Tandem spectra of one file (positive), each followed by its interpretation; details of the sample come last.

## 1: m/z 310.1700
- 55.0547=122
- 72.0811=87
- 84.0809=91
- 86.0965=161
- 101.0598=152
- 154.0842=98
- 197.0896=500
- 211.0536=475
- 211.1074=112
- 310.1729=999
Low-mass fragments fit 86.0965 C5H12N+, 84.0809 C5H10N+, 72.0811 C4H10N+, 55.0547 C4H7+. Formula: undetermined. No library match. Observed at 1.9 min.

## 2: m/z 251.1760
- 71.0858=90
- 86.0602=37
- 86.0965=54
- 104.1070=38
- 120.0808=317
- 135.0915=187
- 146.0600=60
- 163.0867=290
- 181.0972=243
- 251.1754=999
Likely formula C14H22N2O2 ([M+H]+, ion C14H23N2O2+). Observed at 1.9 min.
Peaks: m/z 251.1754 C14H23N2O2+ (precursor); m/z 181.0972 C9H13N2O2+ (loss of C5H10); m/z 163.0867 C9H11N2O+ (loss of C5H12O); m/z 135.0915 C8H11N2+; m/z 120.0808 C8H10N+; m/z 104.1070 C5H14NO+; m/z 86.0965 C5H12N+; m/z 86.0602 C4H8NO+; m/z 71.0858 C5H11+

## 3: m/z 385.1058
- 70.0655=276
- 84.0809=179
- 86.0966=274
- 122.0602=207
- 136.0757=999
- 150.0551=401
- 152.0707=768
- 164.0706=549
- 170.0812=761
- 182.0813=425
Low-mass fragments fit 86.0966 C5H12N+, 84.0809 C5H10N+, 70.0655 C4H8N+. Ranked ion formulas (unconfirmed): C16H21N2O7S+, score 0.36. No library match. Observed at 1.9 min.

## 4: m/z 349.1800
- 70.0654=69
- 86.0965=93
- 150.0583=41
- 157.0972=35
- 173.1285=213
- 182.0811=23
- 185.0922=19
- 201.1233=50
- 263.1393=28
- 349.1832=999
Low-mass fragments fit 86.0965 C5H12N+, 70.0654 C4H8N+. Ranked ion formulas (unconfirmed): C15H29N2O5S+, score 0.11. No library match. Observed at 1.9 min.

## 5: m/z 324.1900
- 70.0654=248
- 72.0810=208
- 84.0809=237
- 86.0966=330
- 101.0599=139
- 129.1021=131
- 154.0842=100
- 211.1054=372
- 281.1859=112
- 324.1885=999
Likely formula C14H27N3O4 ([M+Na]+, ion C14H27N3NaO4+). Observed at 1.9 min.
Peaks: m/z 324.1885 C14H27N3NaO4+ (precursor); m/z 211.1054 C8H16N2NaO3+; m/z 154.0842 C6H13NNaO2+; m/z 129.1021 C6H13N2O+; m/z 101.0599 C5H9O2+; m/z 86.0966 C5H12N+; m/z 84.0809 C5H10N+; m/z 72.0810 C4H10N+; m/z 70.0654 C4H8N+

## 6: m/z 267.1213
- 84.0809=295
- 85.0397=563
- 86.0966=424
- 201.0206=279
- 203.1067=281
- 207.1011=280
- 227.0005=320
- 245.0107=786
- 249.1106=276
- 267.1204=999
Mass differences fit H2O to 249.1106, C2H4O2 to 207.1011, CH2O2 + H2O to 203.1067. Low-mass fragments fit 86.0966 C5H12N+, 85.0397 C3H5N2O+, 84.0809 C5H10N+. Formula: undetermined. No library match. Observed at 1.9 min.

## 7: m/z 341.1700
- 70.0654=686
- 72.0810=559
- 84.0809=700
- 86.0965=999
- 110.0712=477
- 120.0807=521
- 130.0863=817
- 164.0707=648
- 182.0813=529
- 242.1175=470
Ranked ion formulas (unconfirmed): C16H25N2O6+, score 0.86. If right, neutral C16H24N2O6, [M+H]+. If C16H25N2O6+: peaks explained: 242.1175 C15H16NO2+, 182.0813 C9H12NO3+, 164.0707 C9H10NO2+, 130.0863 C6H12NO2+, 120.0807 C8H10N+, 86.0965 C5H12N+, 84.0809 C5H10N+, 72.0810 C4H10N+, 70.0654 C4H8N+. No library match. Observed at 1.9 min.

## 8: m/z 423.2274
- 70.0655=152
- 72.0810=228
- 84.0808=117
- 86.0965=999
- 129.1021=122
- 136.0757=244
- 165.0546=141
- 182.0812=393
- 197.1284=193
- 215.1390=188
Ranked ion formulas (unconfirmed): C25H31N2O4+, score 0.82. If right, neutral C25H30N2O4, [M+H]+. If C25H31N2O4+: assigned ions: 215.1390 C10H19N2O3+, 197.1284 C10H17N2O2+, 182.0812 C9H12NO3+, 165.0546 C9H9O3+, 136.0757 C8H10NO+, 129.1021 C6H13N2O+, 86.0965 C5H12N+, 84.0808 C5H10N+, 72.0810 C4H10N+, 70.0655 C4H8N+. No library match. Observed at 1.9 min.

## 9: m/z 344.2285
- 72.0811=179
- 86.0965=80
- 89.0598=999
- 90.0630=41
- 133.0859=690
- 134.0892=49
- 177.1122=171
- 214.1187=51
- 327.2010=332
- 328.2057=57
Tentatively heptaethylene glycol, OCCOCCOCCOCCOCCOCCOCCO (C14H30O8, [M+NH4]+). Class: Organooxygen compounds. Observed at 1.9 min.
Peaks: m/z 327.2010 C14H31O8+ (loss of NH3); m/z 177.1122 C8H17O4+; m/z 89.0598 C4H9O2+
Candidates for C14H30O8 [M+NH4]+, with the chance of each: 68% heptaethylene glycol, OCCOCCOCCOCCOCCOCCOCCO; 32% something else

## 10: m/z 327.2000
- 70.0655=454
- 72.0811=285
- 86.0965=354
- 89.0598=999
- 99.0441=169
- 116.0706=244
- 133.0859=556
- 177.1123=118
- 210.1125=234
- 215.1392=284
Low-mass fragments fit 116.0706 C5H10NO2+, 89.0598 C4H9O2+, 86.0965 C5H12N+, 72.0811 C4H10N+, 70.0655 C4H8N+. Formula: undetermined. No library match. Observed at 1.9 min.

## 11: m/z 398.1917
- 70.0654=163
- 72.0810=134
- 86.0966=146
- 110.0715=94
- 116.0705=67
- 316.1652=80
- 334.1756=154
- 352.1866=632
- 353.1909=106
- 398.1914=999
Best ion formula, uncertain: C18H28N3O7+. Observed at 1.9 min.
Peaks: m/z 398.1914 C18H28N3O7+ (precursor); m/z 352.1866 C17H26N3O5+ (loss of CH2O2); m/z 334.1756 C17H24N3O4+ (loss of CH2O2 + H2O); m/z 316.1652 C17H22N3O3+ (loss of CH6O4); m/z 116.0705 C5H10NO2+; m/z 110.0715 C5H8N3+; m/z 86.0966 C5H12N+; m/z 72.0810 C4H10N+; m/z 70.0654 C4H8N+

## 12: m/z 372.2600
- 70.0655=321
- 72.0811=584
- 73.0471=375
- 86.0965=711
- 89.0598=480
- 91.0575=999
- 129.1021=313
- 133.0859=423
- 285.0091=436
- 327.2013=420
Best ion formula, uncertain: C16H38NO8+. A better scan would help confirm this. Observed at 1.9 min.
Peaks: m/z 327.2013 C14H31O8+ (loss of C2H7N); m/z 89.0598 C4H9O2+

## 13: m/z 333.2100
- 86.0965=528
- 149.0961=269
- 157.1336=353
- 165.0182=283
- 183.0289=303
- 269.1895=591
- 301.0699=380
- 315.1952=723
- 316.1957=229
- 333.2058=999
Low-mass fragments fit 86.0965 C5H12N+. Formula: undetermined. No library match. Observed at 1.9 min.

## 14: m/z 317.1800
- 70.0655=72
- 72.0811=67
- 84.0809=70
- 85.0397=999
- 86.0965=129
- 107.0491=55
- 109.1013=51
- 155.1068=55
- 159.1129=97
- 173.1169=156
Low-mass fragments fit 109.1013 C8H13+, 86.0965 C5H12N+, 85.0397 C3H5N2O+, 84.0809 C5H10N+, 72.0811 C4H10N+, 70.0655 C4H8N+. Ranked ion formulas (unconfirmed): C13H25N4O5+, score 0.42. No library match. Observed at 1.9 min.

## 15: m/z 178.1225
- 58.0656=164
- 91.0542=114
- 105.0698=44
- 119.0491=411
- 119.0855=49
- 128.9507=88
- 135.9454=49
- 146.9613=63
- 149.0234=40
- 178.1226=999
Tentatively trimethyl(phenacyl)azanium, C[N+](C)(C)CC(=O)c1ccccc1 (C11H16NO, [M]+). Observed at 1.9 min.
Peaks: m/z 178.1226 C11H16NO+ (precursor); m/z 119.0855 C9H11+ (loss of C2H5NO); m/z 119.0491 C8H7O+ (loss of C3H9N); m/z 105.0698 C8H9+ (loss of C3H7NO); m/z 91.0542 C7H7+ (loss of C4H9NO); m/z 58.0656 C3H8N+
Candidates for C11H16NO [M]+, with the chance of each: 60% trimethyl(phenacyl)azanium, C[N+](C)(C)CC(=O)c1ccccc1; 40% something else

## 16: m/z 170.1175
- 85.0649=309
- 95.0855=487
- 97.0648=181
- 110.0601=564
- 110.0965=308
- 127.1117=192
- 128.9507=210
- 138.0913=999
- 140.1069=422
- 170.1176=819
Likely formula C9H15NO2 ([M+H]+, ion C9H16NO2+). Observed at 1.9 min.
Peaks: m/z 170.1176 C9H16NO2+ (precursor); m/z 140.1069 C8H14NO+ (loss of CH2O); m/z 138.0913 C8H12NO+ (loss of CH4O); m/z 127.1117 C8H15O+ (loss of HNCO); m/z 110.0965 C7H12N+ (loss of C2H4O2); m/z 110.0601 C6H8NO+ (loss of C3H8O); m/z 97.0648 C6H9O+ (loss of C3H7NO); m/z 95.0855 C7H11+ (loss of C2H5NO2); m/z 85.0649 C5H9O+ (loss of C4H7NO)

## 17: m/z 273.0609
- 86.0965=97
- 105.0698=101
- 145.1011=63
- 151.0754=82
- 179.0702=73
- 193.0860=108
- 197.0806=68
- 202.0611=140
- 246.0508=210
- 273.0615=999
Best ion formula, uncertain: C12H9N4O4+. A better scan would help confirm this. Observed at 1.9 min.

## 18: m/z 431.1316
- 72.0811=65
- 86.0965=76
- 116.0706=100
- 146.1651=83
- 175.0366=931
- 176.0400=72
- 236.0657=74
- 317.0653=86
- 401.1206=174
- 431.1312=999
Likely formula C20H24O9 ([M+Na]+, ion C20H24NaO9+). A better scan would help confirm this. Observed at 1.9 min.
Peaks: m/z 431.1312 C20H24NaO9+ (precursor); m/z 401.1206 C19H22NaO8+ (loss of CH2O); m/z 175.0366 C8H8NaO3+
Candidates for C20H24O9 [M+Na]+, with the chance of each: 12% COc1cc(C(=O)C(CO)Oc2ccc(C(O)C(O)CO)cc2OC)ccc1O (in silico); 88% something else

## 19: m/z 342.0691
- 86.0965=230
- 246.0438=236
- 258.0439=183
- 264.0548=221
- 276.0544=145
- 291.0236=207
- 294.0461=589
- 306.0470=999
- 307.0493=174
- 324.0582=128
Mass differences fit H2O to 324.0582, 2 H2O to 306.0470. Low-mass fragments fit 86.0965 C5H12N+. Formula: undetermined. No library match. Observed at 1.9 min.

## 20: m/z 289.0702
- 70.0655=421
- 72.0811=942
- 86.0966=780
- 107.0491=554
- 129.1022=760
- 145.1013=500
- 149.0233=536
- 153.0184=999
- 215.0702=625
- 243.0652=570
Mass differences fit CH2O2 to 243.0652, C2H2O3 to 215.0702. Low-mass fragments fit 86.0966 C5H12N+, 72.0811 C4H10N+, 70.0655 C4H8N+. Formula: undetermined. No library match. Observed at 2.0 min.

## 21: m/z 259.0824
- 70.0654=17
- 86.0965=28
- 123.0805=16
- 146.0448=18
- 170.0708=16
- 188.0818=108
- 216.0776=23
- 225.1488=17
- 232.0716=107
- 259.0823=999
Best ion formula, uncertain: C12H11N4O3+. Observed at 2.0 min.
Peaks: m/z 259.0823 C12H11N4O3+ (precursor); m/z 232.0716 C11H10N3O3+ (loss of HCN); m/z 216.0776 C11H10N3O2+ (loss of HNCO); m/z 188.0818 C10H10N3O+ (loss of C2HNO2); m/z 170.0708 C10H8N3+ (loss of C2H3NO3)
Candidates for C12H10N4O3 [M+H]+, with the chance of each: 8% Cc1cc2[nH]c3nc(=O)[nH]c(=O)c-3nc2c(O)c1C (in silico); 5% 10-ethyl-5-oxidobenzo[g]pteridin-5-ium-2,4-dione, CCn1c2nc(=O)[nH]c(=O)c-2[n+]([O-])c2ccccc21; 5% 9-hydroxy-7,8-dimethyl-1H-benzo[g]pteridine-2,4-dione, Cc1cc2nc3c(=O)[nH]c(=O)nc-3[nH]c2c(O)c1C (in silico); 82% something else

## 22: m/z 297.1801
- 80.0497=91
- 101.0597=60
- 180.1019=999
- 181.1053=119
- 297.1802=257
Best ion formula, uncertain: C15H25N2O4+. A better scan would help confirm this. Observed at 2.0 min.
Peaks: m/z 297.1802 C15H25N2O4+ (precursor); m/z 180.1019 C10H14NO2+; m/z 101.0597 C5H9O2+; m/z 80.0497 C5H6N+

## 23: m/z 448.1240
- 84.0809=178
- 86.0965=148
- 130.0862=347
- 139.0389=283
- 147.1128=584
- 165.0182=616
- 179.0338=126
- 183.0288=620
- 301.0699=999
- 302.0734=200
Likely formula C21H21NO10 ([M+H]+, ion C21H22NO10+). Observed at 2.0 min.
Peaks: m/z 301.0699 C16H13O6+; m/z 183.0288 C8H7O5+; m/z 179.0338 C9H7O4+; m/z 165.0182 C8H5O4+; m/z 139.0389 C7H7O3+; m/z 130.0862 C6H12NO2+; m/z 86.0965 C5H12N+; m/z 84.0809 C5H10N+

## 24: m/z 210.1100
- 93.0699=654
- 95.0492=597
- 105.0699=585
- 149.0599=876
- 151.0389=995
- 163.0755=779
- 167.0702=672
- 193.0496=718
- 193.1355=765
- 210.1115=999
Composition C9H17NNaO3+; not identified further. This ion alone may not settle the call. Observed at 2.0 min.

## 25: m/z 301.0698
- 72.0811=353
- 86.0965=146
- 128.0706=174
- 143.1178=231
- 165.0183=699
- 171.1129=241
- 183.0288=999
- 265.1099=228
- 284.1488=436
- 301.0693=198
Low-mass fragments fit 86.0965 C5H12N+, 72.0811 C4H10N+. Formula: undetermined. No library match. Observed at 2.0 min.

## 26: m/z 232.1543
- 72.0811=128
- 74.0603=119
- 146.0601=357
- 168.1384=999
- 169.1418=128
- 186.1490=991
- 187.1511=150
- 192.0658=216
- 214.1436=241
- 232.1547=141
Composition C11H22NO4+; not identified further. Class: Carboxylic acids and derivatives. A better scan would help confirm this. Observed at 2.0 min.
Peaks: m/z 232.1547 C11H22NO4+ (precursor); m/z 214.1436 C11H20NO3+ (loss of H2O); m/z 186.1490 C10H20NO2+ (loss of CH2O2); m/z 168.1384 C10H18NO+ (loss of CH2O2 + H2O); m/z 74.0603 C3H8NO+; m/z 72.0811 C4H10N+

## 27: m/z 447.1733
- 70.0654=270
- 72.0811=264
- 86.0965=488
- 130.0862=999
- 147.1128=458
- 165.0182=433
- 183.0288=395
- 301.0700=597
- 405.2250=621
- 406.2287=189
Likely formula C22H26N2O8 ([M+H]+, ion C22H27N2O8+). Observed at 2.0 min.
Peaks: m/z 301.0700 C16H13O6+; m/z 183.0288 C8H7O5+; m/z 165.0182 C8H5O4+; m/z 147.1128 C6H15N2O2+; m/z 130.0862 C6H12NO2+; m/z 86.0965 C5H12N+; m/z 72.0811 C4H10N+; m/z 70.0654 C4H8N+

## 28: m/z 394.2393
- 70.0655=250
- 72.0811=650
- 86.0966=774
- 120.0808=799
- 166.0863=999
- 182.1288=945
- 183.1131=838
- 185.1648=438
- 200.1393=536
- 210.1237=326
Low-mass fragments fit 120.0808 C8H10N+, 86.0966 C5H12N+, 72.0811 C4H10N+, 70.0655 C4H8N+. Formula: undetermined. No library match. Observed at 2.0 min.

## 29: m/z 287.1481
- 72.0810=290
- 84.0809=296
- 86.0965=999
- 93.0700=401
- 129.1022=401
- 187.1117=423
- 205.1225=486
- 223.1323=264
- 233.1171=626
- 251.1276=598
Mass differences fit 2 H2O to 251.1276, 3 H2O to 233.1171, CH2O2 + H2O to 223.1323. Low-mass fragments fit 93.0700 C7H9+, 86.0965 C5H12N+, 84.0809 C5H10N+, 72.0810 C4H10N+. Formula: undetermined. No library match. Observed at 2.0 min.

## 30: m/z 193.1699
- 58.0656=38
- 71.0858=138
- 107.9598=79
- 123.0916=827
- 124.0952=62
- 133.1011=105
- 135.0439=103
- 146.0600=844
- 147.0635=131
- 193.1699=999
Composition C12H21N2+; not identified further. Observed at 2.0 min.

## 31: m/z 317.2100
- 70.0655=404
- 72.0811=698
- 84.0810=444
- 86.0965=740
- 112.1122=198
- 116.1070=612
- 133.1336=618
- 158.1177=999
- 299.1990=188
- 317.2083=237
Likely formula C15H28N2O5 ([M+H]+, ion C15H29N2O5+). Observed at 2.0 min.
Peaks: m/z 317.2083 C15H29N2O5+ (precursor); m/z 158.1177 C8H16NO2+; m/z 133.1336 C6H17N2O+; m/z 116.1070 C6H14NO+; m/z 112.1122 C7H14N+; m/z 86.0965 C5H12N+; m/z 84.0810 C5H10N+; m/z 72.0811 C4H10N+; m/z 70.0655 C4H8N+

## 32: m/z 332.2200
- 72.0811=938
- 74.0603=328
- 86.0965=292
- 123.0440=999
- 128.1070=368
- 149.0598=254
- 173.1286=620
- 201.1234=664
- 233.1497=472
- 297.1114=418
Likely formula C15H29N3O5 ([M+H]+, ion C15H30N3O5+). A better scan would help confirm this. Observed at 2.0 min.
Peaks: m/z 233.1497 C10H21N2O4+ (loss of C5H9NO); m/z 201.1234 C9H17N2O3+; m/z 173.1286 C8H17N2O2+; m/z 149.0598 C9H9O2+; m/z 128.1070 C7H14NO+; m/z 123.0440 C7H7O2+; m/z 86.0965 C5H12N+; m/z 74.0603 C3H8NO+; m/z 72.0811 C4H10N+

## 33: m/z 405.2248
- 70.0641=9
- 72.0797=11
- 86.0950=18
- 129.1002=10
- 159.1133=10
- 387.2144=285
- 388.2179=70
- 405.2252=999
Best ion formula, uncertain: C21H34NaO6+. This ion alone may not settle the call. Observed at 2.0 min.
Peaks: m/z 405.2252 C21H34NaO6+ (precursor); m/z 387.2144 C21H32NaO5+ (loss of H2O)

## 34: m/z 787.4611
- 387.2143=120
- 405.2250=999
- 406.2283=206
Best ion formula, uncertain: C42H68NaO12+. Observed at 2.0 min.

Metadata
Source: Rattus norvegicus
Mass spectrometer: Q Exactive
Material: feces
Project: ONR RatStudy
Keywords: Sleep Deprivation
MassIVE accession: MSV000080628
